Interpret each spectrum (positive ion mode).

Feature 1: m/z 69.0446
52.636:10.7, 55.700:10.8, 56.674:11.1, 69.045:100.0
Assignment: Composition C3H5N2+; not identified further. May be an in-source fragment. RT = 11.3 min CE 50.

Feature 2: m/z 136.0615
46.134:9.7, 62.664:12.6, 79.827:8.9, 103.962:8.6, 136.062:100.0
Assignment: Composition C5H6N5+; not identified further. A better scan would help confirm this. RT = 11.3 min CE 50.

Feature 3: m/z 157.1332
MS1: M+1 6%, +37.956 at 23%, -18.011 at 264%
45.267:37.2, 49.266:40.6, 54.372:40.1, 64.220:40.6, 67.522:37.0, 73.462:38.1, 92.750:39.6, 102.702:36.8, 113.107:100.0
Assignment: Composition C8H17N2O+; not identified further. A better scan would help confirm this. Some main peaks are unassigned, so the spectrum may be mixed. RT = 11.3 min CE 50.

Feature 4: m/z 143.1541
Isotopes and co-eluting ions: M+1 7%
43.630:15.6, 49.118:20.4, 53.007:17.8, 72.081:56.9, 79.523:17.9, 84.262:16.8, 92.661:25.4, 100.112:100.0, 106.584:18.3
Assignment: Composition C8H19N2+; not identified further. RT = 11.3 min CE 50.
Assigned peaks: m/z 72.081 C4H10N+ (loss of C4H9N); m/z 100.112 C6H14N+ (loss of C2H5N)

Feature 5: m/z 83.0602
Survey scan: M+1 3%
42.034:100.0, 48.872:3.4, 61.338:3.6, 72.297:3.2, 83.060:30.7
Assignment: Composition C4H7N2+; not identified further. A better scan would help confirm this. RT = 11.3 min CE 50.
Assigned peaks: m/z 42.034 C2H4N+ (loss of C2H3N); m/z 83.060 C4H7N2+ (precursor)

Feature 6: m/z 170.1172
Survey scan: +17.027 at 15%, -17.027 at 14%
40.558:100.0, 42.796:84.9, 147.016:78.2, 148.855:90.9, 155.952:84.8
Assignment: Composition C9H16NO2+; not identified further. Some main peaks are unassigned, so the spectrum may be mixed. RT = 11.3 min CE 50.

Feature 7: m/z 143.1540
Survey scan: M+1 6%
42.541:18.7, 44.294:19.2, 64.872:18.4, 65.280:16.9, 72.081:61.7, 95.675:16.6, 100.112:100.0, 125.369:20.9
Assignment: Composition C8H19N2+; not identified further. RT = 11.4 min CE 50.
Assigned peaks: m/z 72.081 C4H10N+ (loss of C4H9N); m/z 100.112 C6H14N+ (loss of C2H5N)

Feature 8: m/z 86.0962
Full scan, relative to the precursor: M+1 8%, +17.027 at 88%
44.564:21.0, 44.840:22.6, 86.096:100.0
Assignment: Composition C5H12N+; not identified further. A better scan would help confirm this. RT = 11.3 min CE 50.

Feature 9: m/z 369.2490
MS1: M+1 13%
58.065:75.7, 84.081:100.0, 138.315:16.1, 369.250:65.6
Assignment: Best ion formula, uncertain: C18H33N4O4+. A better scan would help confirm this. RT = 11.4 min CE 50.
Assigned peaks: m/z 58.065 C3H8N+; m/z 84.081 C5H10N+; m/z 369.250 C18H33N4O4+ (precursor)

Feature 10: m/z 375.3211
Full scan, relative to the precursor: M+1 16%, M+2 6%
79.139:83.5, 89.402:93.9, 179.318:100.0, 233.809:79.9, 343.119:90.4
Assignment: Best ion formula, uncertain: C20H43N2O4+. A better scan would help confirm this. Some main peaks are unassigned, so the spectrum may be mixed. RT = 11.4 min CE 50.

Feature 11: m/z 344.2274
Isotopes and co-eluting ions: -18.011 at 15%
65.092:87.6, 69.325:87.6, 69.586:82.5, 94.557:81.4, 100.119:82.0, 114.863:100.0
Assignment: Best ion formula, uncertain: C14H34NO8+. A better scan would help confirm this. Some main peaks are unassigned, so the spectrum may be mixed. RT = 11.4 min CE 50.

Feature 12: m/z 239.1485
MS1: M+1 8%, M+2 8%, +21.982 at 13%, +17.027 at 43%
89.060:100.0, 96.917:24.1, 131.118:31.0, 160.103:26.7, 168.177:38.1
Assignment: Composition C10H23O6+; not identified further. RT = 11.3 min CE 50.

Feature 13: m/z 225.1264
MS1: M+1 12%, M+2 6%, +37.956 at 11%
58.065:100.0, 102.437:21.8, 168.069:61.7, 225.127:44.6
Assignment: Composition C8H21N2O3S+; not identified further. RT = 11.3 min CE 50.
Assigned peaks: m/z 58.065 C3H8N+ (loss of C5H13NO3S); m/z 168.069 C5H14NO3S+ (loss of C3H7N); m/z 225.127 C8H21N2O3S+ (precursor)
Possible structures for C8H21N2O3S [M]+ (probability): 3-aminopropyl-dimethyl-(3-sulfopropyl)azanium, C[N+](C)(CCCN)CCCS(=O)(=O)O: 30%; none of these: 70%

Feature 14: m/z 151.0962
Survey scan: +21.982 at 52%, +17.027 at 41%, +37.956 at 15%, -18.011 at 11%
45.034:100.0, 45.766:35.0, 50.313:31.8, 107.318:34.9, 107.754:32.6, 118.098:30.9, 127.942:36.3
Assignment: Likely formula C6H14O4 ([M+H]+, ion C6H15O4+). Some main peaks are unassigned, so the spectrum may be mixed. RT = 11.4 min CE 50.

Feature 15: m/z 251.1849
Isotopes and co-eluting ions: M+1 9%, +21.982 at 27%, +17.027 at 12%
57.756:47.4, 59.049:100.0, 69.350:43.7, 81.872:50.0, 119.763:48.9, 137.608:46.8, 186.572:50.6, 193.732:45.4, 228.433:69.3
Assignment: Composition C12H27O5+; not identified further. A better scan would help confirm this. Some main peaks are unassigned, so the spectrum may be mixed. RT = 11.4 min CE 50.

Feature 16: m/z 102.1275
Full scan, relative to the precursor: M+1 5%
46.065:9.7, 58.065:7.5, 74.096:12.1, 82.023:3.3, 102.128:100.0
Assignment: [M+H]+ of C6H15N, probably Triethylamine, CCN(CC)CC. RT = 11.4 min CE 50.
Assigned peaks: m/z 46.065 C2H8N+ (loss of C4H8); m/z 58.065 C3H8N+ (loss of C3H8); m/z 74.096 C4H12N+ (loss of C2H4); m/z 102.128 C6H16N+ (precursor)
Possible structures for C6H15N [M+H]+ (probability): Triethylamine, CCN(CC)CC: 71%; none of these: 29%

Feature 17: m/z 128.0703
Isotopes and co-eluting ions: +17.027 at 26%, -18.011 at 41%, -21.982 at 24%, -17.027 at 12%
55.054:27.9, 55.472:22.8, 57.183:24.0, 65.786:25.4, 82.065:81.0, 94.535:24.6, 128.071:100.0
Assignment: Composition C6H10NO2+; not identified further. RT = 11.3 min CE 50.
Assigned peaks: m/z 55.054 C4H7+ (loss of C2H3NO2); m/z 82.065 C5H8N+ (loss of CH2O2); m/z 128.071 C6H10NO2+ (precursor)
Possible structures (probability): O=C(O)C1=NCCCC1 as [M+H]+: 31%; Isoguvacine, O=C(O)C1=CCNCC1 as [M+H]+: 7%; O=C(O)C1CCC(O)CN1 as [M+H-H2O]+: 4%; 4-Methylene-proline, C=C1CNC(C(=O)O)C1 as [M+H]+: 4%; none of these: 54%

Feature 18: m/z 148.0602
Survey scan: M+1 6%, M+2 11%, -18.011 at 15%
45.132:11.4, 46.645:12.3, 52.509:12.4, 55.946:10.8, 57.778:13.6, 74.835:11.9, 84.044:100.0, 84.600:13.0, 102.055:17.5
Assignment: Likely formula C5H9NO4 ([M+H]+, ion C5H10NO4+). RT = 11.3 min CE 50.
Assigned peaks: m/z 84.044 C4H6NO+ (loss of CH2O2 + H2O); m/z 102.055 C4H8NO2+ (loss of CH2O2)
Possible structures for C5H9NO4 [M+H]+ (probability): glutamic acid, NC(CCC(=O)O)C(=O)O: 49%; 4-Hydroxyglutamate semialdehyde, NC(CC(O)C=O)C(=O)O: 7%; 2-hydroxymorpholine-3-carboxylic acid, O=C(O)C1NCCOC1O: 3%; none of these: 41%

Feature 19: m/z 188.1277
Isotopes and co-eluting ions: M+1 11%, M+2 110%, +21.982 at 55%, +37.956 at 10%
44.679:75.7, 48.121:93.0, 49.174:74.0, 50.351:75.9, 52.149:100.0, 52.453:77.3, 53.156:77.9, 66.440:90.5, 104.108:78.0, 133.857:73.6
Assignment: Composition C9H18NO3+; not identified further. A better scan would help confirm this. Some main peaks are unassigned, so the spectrum may be mixed. RT = 11.4 min CE 50.

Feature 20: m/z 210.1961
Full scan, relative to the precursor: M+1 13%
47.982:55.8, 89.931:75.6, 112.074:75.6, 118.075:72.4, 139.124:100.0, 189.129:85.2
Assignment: Best ion formula, uncertain: C12H24N3+. A better scan would help confirm this. Some main peaks are unassigned, so the spectrum may be mixed. RT = 11.4 min CE 50.

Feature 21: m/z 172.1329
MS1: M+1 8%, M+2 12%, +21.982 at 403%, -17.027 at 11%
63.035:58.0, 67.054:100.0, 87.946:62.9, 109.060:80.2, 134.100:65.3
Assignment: Composition C9H18NO2+; not identified further. Some main peaks are unassigned, so the spectrum may be mixed. RT = 11.3 min CE 50.

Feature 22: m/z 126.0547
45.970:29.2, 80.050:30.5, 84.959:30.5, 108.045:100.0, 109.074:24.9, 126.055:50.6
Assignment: Likely formula C6H7NO2 ([M+H]+, ion C6H8NO2+). The spectrum may be mixed. RT = 11.4 min CE 50.
Assigned peaks: m/z 80.050 C5H6N+ (loss of CH2O2); m/z 108.045 C6H6NO+ (loss of H2O); m/z 126.055 C6H8NO2+ (precursor)

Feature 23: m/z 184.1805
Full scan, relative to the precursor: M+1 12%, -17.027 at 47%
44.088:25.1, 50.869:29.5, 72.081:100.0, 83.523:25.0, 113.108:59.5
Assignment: Composition C10H22N3+; not identified further. RT = 11.3 min CE 50.
Assigned peaks: m/z 72.081 C4H10N+ (loss of C6H12N2); m/z 113.108 C6H13N2+ (loss of C4H9N)

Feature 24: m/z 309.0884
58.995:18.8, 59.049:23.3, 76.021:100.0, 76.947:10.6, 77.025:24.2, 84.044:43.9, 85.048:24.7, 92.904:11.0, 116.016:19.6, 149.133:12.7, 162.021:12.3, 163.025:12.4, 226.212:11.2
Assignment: By mass alone: 84.044 C4H6NO+, 59.049 C3H7O+. The spectrum may be mixed. RT = 11.4 min CE 50.

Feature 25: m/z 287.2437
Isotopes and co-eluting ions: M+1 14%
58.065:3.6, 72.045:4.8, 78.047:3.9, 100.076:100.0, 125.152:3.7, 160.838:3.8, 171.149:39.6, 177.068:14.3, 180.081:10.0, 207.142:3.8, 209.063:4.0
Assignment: Tentatively N1,N12-Diacetylspermine, CC(=O)NCCCNCCCCNCCCNC(C)=O (C14H30N4O2, [M+H]+). RT = 11.3 min CE 50.
Assigned peaks: m/z 72.045 C3H6NO+; m/z 100.076 C5H10NO+ (loss of C9H21N3O); m/z 171.149 C9H19N2O+ (loss of C5H12N2O)
Possible structures for C14H30N4O2 [M+H]+ (probability): N1,N12-Diacetylspermine, CC(=O)NCCCNCCCCNCCCNC(C)=O: 66%; none of these: 34%

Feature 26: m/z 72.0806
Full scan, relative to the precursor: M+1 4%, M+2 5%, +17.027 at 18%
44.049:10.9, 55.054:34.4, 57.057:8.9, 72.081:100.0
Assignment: Likely formula C4H9N ([M+H]+, ion C4H10N+). RT = 11.3 min CE 50.
Assigned peaks: m/z 44.049 C2H6N+ (loss of C2H4); m/z 55.054 C4H7+ (loss of NH3); m/z 72.081 C4H10N+ (precursor)
Possible structures (probability): Pyrrolidine, C1CCNC1 as [M+H]+: 21%; 1-amino-2-methylpropan-2-ol, CC(C)(O)CN as [M+H-H2O]+: 5%; none of these: 74%

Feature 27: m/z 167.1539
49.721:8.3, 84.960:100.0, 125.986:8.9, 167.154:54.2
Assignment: Reads as inorganic or metal-containing ion. A better scan would help confirm this. The spectrum may be mixed. RT = 11.3 min CE 50.

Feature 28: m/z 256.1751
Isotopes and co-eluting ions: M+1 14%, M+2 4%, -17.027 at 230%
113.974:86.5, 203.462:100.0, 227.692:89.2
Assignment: Composition C10H26NO6+; not identified further. This ion alone may not settle the call. Some main peaks are unassigned, so the spectrum may be mixed. RT = 11.3 min CE 50.

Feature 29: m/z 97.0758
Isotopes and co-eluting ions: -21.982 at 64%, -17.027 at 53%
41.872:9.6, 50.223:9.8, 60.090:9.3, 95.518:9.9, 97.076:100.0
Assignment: Composition C5H9N2+; not identified further. A better scan would help confirm this. RT = 11.3 min CE 50.

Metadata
Organism or sample type: Homo sapiens (uninfected)
Acquired on: Thermo Orbitrap Exploris 240
Material: red blood cells
Treatment: vehicle (DMSO)
Health: uninfected
Time: 12 h
Run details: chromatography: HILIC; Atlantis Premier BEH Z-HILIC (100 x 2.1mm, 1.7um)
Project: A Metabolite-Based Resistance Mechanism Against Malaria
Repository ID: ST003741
